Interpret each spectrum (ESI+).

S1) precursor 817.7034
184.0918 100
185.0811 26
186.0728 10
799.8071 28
Ion formula probably C47H96N2O6P+. The selected precursor is its M+2 isotope peak. Eluted at 24.3 min.

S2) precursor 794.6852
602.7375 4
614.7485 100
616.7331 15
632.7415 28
The ion is C48H92NO7+. A better scan would help confirm this. Much of the strong signal is not assigned to this ion. Eluted at 24.5 min.

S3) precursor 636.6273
264.2683 17 C18H34N+
282.2786 41 C18H36NO+
300.2891 100 C18H38NO2+
309.2775 5 C20H37O2+
310.3103 9 C20H40NO+
381.3728 12 C25H49O2+
618.6205 6
636.6313 35 precursor
Probably Cer 41:1;O2, C41H81NO3, as [M+H]+. Eluted at 24.9 min.

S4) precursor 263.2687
132.1381 100 C7H18NO+
Ion formula probably C14H35N2O2+. Eluted at 25.2 min.

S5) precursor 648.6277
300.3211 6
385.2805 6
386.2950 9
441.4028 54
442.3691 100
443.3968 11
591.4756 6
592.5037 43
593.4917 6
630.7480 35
Ion formula probably C42H82NO3+. Eluted at 24.7 min.

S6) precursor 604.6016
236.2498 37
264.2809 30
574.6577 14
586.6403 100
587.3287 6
The ion is C40H78NO2+. A better scan would help confirm this. Much of the strong signal is not assigned to this ion. Eluted at 24.7 min.

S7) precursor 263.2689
132.1381 100 C7H18NO+
Ion formula probably C14H35N2O2+. Eluted at 25.0 min.

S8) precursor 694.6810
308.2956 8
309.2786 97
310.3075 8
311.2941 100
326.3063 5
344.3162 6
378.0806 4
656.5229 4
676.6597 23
Candidate ion formulas, none certain: C43H88N3O3+ 0.58. Top candidate: [M+H]+ of C43H87N3O3. If C43H88N3O3+: assigned ions: 344.3162 C20H42NO3+, 326.3063 C20H40NO2+, 311.2941 C20H39O2+, 309.2786 C20H37O2+, 308.2956 C20H38NO+. Eluted at 25.0 min.

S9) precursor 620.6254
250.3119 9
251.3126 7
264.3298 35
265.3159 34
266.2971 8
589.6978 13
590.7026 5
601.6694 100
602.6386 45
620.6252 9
Reads as inorganic or metal-containing ion. A better scan would help confirm this. Eluted at 25.0 min.

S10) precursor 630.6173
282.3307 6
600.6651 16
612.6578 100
Reads as inorganic or metal-containing ion. Eluted at 24.5 min.

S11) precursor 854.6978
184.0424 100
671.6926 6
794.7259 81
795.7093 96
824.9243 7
Ion formula probably C50H97NO7P+. Eluted at 24.2 min.

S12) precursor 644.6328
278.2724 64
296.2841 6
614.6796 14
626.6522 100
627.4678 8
The ion is C43H82NO2+. A better scan would help confirm this. Much of the strong signal is not assigned to this ion. Eluted at 24.8 min.

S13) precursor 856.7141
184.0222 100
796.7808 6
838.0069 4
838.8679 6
Ion formula probably C50H99NO7P+. A better scan would help confirm this. Eluted at 25.1 min.

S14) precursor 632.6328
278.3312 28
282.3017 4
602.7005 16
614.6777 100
The ion is C42H82NO2+. A better scan would help confirm this. Much of the strong signal is not assigned to this ion. Eluted at 25.2 min.

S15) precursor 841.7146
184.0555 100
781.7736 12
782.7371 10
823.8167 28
Ion formula probably C49H98N2O6P+. A better scan would help confirm this. Much of the strong signal is not assigned to this ion. Eluted at 24.2 min.

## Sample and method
Species: Homo sapiens
MS platform: LTQ Velos ETD
Clinical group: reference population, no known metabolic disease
Method: LC-MS/MS lipidomics positive mode
Material: blood plasma
Study: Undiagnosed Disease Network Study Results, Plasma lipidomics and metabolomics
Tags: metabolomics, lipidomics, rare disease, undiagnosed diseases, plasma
